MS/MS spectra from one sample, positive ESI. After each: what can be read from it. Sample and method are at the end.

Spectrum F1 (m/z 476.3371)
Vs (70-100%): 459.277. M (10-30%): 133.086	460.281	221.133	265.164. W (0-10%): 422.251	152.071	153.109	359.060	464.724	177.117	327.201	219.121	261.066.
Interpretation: Tentative composition C28H46NO5+. This spectrum alone may not be enough to confirm it. Some main peaks are unassigned, so the spectrum may be mixed. Retention 163 s.

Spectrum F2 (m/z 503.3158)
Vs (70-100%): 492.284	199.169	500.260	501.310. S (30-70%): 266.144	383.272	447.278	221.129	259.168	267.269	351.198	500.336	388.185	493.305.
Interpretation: Tentative composition C26H48O7P+. This ion alone may not settle the call. Retention 346 s.

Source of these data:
Source: Homo sapiens
Acquired on: maXis
Extract: ethanol-water (1:1)
Clinical group: healthy
Method: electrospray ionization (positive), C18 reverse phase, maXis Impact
Material: skin swab
Dataset: 3D molecular analysis of skin surface -man -Woman. MS/MS Data
Accession: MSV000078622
